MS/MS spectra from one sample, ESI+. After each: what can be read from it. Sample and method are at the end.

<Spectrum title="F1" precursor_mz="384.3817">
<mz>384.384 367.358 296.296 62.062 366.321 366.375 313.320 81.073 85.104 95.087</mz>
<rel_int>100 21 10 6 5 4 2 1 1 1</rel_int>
<ann>"C24H50NO2+ (precursor)" "C24H47O2+ loss of NH3" "C19H38NO+ loss of C5H12O" "" "" "C24H48NO+ loss of H2O" "" "" "" "C7H11+"</ann>
</Spectrum>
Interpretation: Tentatively NAE 22:0, CCCCCCCCCCCCCCCCCCCCCC(=O)NCCO or a related isomer (C24H49NO2, [M+H]+). Confidence 0.66. Eluted at 316 s.
Candidates for C24H49NO2 [M+H]+, with the chance of each: NAE 22:0, CCCCCCCCCCCCCCCCCCCCCC(=O)NCCO: 66%; none of these: 34%

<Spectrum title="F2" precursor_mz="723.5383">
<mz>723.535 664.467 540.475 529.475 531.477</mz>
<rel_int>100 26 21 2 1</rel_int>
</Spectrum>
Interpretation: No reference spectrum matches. Ranked ion formulas (unconfirmed): C39H77N2NaO6P+ 0.16. Mass differences fit C3H9N to 664.467. Eluted at 322 s.

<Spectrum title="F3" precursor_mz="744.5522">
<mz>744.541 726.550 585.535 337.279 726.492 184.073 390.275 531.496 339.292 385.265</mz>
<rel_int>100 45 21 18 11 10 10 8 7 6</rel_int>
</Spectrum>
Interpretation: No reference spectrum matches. Formula: undetermined. Mass differences fit H2O to 726.550. Eluted at 326 s.

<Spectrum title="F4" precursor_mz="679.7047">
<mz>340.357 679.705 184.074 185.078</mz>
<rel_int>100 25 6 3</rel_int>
<ann>"C22H46NO+" "C44H91N2O2+ (precursor)" "" ""</ann>
</Spectrum>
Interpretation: Best ion formula, uncertain: C44H91N2O2+. Confidence 0.58. Eluted at 326 s.

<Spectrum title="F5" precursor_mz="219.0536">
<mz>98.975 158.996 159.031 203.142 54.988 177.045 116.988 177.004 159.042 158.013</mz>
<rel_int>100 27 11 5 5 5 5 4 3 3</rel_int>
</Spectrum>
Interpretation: Likely metal adduct ion. Confidence 0.60. Eluted at 338 s.

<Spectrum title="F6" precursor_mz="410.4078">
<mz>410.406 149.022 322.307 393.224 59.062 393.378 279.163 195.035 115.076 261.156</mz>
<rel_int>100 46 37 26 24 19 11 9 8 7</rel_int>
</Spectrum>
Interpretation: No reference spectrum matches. Formula: undetermined. Fragments with one fitting formula: 59.062 C2H7N2+. Eluted at 303 s.

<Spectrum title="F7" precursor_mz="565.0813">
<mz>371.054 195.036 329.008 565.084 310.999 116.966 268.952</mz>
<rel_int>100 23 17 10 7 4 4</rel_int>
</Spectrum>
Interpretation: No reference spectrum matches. Ranked ion formulas (unconfirmed): C16H27N2O16P2+ 0.25. Eluted at 344 s.

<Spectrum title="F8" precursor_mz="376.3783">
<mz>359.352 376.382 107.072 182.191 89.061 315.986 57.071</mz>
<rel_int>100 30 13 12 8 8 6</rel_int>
<ann>"C22H47O3+ loss of NH3" "C22H50NO3+ (precursor)" "" "C12H24N+ loss of C10H26O3" "" "" ""</ann>
</Spectrum>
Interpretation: Ion C22H50NO3+, likely [M+NH4]+ of C22H46O3; structure open. This scan alone may not settle the call. Confidence 0.83. Eluted at 295 s.
Candidates for C22H46O3 [M+NH4]+, with the chance of each: 2-(2-octadecoxyethoxy)ethanol, CCCCCCCCCCCCCCCCCCOCCOCCO: 45%; none of these: 55%

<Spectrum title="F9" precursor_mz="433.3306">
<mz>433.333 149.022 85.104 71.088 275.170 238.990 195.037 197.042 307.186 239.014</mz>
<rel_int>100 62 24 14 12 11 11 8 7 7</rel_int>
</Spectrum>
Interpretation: Ion formula C27H45O4+; adduct and structure open. This scan alone may not settle the call. Eluted at 305 s.

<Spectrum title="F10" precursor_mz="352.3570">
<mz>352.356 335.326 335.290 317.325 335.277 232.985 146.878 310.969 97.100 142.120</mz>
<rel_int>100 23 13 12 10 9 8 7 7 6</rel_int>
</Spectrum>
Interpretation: Best ion formula, uncertain: C23H46NO+. This scan alone may not settle the call. Eluted at 303 s.

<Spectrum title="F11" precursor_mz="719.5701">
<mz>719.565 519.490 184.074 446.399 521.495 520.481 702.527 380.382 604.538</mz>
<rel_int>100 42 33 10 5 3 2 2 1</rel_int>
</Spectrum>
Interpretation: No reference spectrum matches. Ranked ion formulas (unconfirmed): C39H80N2O7P+ 0.08. Eluted at 319 s.

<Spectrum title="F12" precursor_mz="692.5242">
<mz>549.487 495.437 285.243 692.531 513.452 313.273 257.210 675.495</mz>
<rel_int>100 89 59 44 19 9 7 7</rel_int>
<ann>"C35H65O4+ loss of C2H10NO4P" "" "C17H33O3+" "C37H75NO8P+ (precursor)" "C31H61O5+ loss of C6H14NO3P" "C19H37O3+" "C15H29O3+" "C37H72O8P+ loss of NH3"</ann>
</Spectrum>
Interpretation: Best ion formula, uncertain: C37H75NO8P+. Confidence 0.65. Eluted at 351 s.

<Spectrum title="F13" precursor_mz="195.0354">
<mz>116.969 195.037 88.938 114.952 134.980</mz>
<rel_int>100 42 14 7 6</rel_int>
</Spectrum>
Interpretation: Likely inorganic or metal-containing ion. Confidence 0.80. Eluted at 341 s.

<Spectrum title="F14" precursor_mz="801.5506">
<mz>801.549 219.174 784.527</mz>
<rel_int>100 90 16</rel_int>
<ann>"C48H73N4O6+ (precursor)" "C15H23O+" "C48H70N3O6+ loss of NH3"</ann>
</Spectrum>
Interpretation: [M+NH4]+ of C48H69N3O6; best candidate, uncertain: Irganox 3114, CC(C)(C)c1cc(Cn2c(=O)n(Cc3cc(C(C)(C)C)c(O)c(C(C)(C)C)c3)c(=O)n(Cc3cc(C(C)(C)C)c(O)c(C(C)(C)C)c3)c2=O)cc(C(C)(C)C)c1O. Confidence 0.65. Eluted at 345 s.
Candidates for C48H69N3O6 [M+NH4]+, with the chance of each: Irganox 3114, CC(C)(C)c1cc(Cn2c(=O)n(Cc3cc(C(C)(C)C)c(O)c(C(C)(C)C)c3)c(=O)n(Cc3cc(C(C)(C)C)c(O)c(C(C)(C)C)c3)c2=O)cc(C(C)(C)C)c1O: 65%; none of these: 35%

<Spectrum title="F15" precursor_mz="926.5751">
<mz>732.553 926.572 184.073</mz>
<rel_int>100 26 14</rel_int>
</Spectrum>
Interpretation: Best ion formula, uncertain: C47H86NNaO13P+. This ion alone may not settle the call. Confidence 0.83. Eluted at 365 s.

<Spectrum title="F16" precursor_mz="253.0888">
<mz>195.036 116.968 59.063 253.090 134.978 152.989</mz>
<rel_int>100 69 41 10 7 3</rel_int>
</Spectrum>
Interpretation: Ion formula C9H17O8+; adduct and structure open. May be an in-source fragment. Some main peaks are unassigned, so the spectrum may be mixed. Eluted at 305 s.

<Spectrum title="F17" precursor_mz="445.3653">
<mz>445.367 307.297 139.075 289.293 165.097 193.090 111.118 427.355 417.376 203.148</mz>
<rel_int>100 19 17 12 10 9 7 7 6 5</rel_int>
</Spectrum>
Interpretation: Ion formula C29H49O3+; adduct and structure open. This scan alone may not settle the call. Eluted at 359 s.

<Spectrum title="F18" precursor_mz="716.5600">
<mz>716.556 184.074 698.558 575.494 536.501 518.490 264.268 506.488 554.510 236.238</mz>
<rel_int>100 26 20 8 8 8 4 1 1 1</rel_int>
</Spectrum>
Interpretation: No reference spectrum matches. Formula: undetermined. Mass differences fit H2O to 698.558, C6H12O6 to 536.501. Eluted at 359 s.

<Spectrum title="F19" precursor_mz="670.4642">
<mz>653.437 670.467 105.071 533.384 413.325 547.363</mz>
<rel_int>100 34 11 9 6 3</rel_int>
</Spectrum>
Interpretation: Best ion formula, uncertain: C40H64NO7+. Eluted at 346 s.

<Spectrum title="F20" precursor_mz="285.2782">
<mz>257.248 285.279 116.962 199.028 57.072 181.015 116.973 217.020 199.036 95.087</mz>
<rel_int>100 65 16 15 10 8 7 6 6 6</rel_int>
<ann>"C16H33O2+ loss of C2H4" "C18H37O2+ (precursor)" "" "" "" "" "" "" "" "C7H11+ loss of C11H26O2"</ann>
</Spectrum>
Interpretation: Tentatively ethyl hexadecanoate, CCCCCCCCCCCCCCCC(=O)OCC or a related isomer (C18H36O2, [M+H]+). Likely class: Fatty Acyls. Confidence 0.58. Eluted at 315 s.
Candidates for C18H36O2 [M+H]+, with the chance of each: ethyl hexadecanoate, CCCCCCCCCCCCCCCC(=O)OCC: 23%; Butyl myristate, CCCCCCCCCCCCCC(=O)OCCCC: 6%; none of these: 71%

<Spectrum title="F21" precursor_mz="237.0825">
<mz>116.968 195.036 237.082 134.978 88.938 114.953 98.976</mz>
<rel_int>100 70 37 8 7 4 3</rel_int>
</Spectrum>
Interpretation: Likely calcium adduct ion: CaC8H21O3S+. Confidence 0.93. Eluted at 341 s.

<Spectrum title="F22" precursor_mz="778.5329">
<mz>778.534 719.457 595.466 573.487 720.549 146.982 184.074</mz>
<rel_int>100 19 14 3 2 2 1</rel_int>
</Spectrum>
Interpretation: Best ion formula, uncertain: C42H78NNaO8P+. Eluted at 345 s.

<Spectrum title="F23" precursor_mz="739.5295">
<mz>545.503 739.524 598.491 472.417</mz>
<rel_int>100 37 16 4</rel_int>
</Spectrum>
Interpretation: Best ion formula, uncertain: C40H76NaO10+. This ion alone may not settle the call. Confidence 0.74. Eluted at 342 s.

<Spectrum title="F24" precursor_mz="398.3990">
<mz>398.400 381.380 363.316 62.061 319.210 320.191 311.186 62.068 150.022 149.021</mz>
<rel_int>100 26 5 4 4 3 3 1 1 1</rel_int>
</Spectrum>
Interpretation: Best ion formula, uncertain: C25H52NO2+. This scan alone may not settle the call. Eluted at 341 s.

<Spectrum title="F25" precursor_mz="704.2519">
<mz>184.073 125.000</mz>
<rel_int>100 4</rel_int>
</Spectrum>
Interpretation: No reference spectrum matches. Ranked ion formulas (unconfirmed): C38H39N3NaO9+ 0.09. Eluted at 356 s.

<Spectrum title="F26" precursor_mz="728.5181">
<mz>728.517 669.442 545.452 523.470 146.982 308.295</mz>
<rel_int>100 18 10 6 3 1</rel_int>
<ann>"C38H76NNaO8P+ (precursor)" "" "" "" "C2H5NaO4P+" ""</ann>
</Spectrum>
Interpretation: Best ion formula, uncertain: C38H76NNaO8P+. Likely class: Glycerophospholipids. Confidence 0.75. Eluted at 356 s.

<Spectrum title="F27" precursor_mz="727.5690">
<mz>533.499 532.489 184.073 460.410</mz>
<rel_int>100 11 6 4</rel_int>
<ann>"" "" "C5H15NO4P+" ""</ann>
</Spectrum>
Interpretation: Ion C41H80N2O6P+, likely [M+H]+ of C41H79N2O6P; structure open. Likely class: Sphingolipids. This scan alone may not settle the call. Confidence 0.80. Eluted at 332 s.

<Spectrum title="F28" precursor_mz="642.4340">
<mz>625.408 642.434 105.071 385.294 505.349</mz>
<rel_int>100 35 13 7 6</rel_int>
<ann>"C38H57O7+ loss of NH3" "C38H60NO7+ (precursor)" "" "C22H41O5+" ""</ann>
</Spectrum>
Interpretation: Best ion formula, uncertain: C38H60NO7+. Confidence 0.51. Eluted at 301 s.
Candidates for C38H56O7 [M+NH4]+, with the chance of each: CCCCCCCCCCCCCCCC(=O)OCC(O)C1OC(c2ccc(C)cc2)OC2COC(c3ccc(C)cc3)OC21 (in silico): 10%; none of these: 90%

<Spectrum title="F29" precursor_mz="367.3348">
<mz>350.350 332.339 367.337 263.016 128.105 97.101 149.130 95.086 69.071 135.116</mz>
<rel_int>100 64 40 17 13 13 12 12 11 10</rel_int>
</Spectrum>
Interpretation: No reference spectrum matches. Formula: undetermined. Fragments with one fitting formula: 97.101 C7H13+, 95.086 C7H11+, 69.071 C5H9+. Eluted at 328 s.

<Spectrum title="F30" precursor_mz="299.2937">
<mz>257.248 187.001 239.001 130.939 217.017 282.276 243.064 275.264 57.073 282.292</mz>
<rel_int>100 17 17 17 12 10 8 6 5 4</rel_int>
<ann>"C16H33O2+ loss of C3H6" "" "" "" "" "" "" "" "" ""</ann>
</Spectrum>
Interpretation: Tentatively Isopropyl palmitate, CCCCCCCCCCCCCCCC(=O)OC(C)C or a related isomer (C19H38O2, [M+H]+). Likely class: Fatty Acyls. Confidence 0.62. Eluted at 339 s.
Candidates for C19H38O2 [M+H]+, with the chance of each: Isopropyl palmitate, CCCCCCCCCCCCCCCC(=O)OC(C)C: 62%; Propyl palmitate, CCCCCCCCCCCCCCCC(=O)OCCC: 5%; none of these: 33%

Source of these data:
Source: Mus musculus
Material: Sciatic Nerve
Method: positive ion mode
Genotype: db/db diabetic
Health: diabetic
Dataset: Metabolomics Workbench ST000667 - GNPS - Diabetic Microvascular Plasma/Tissue Comparison
Accession: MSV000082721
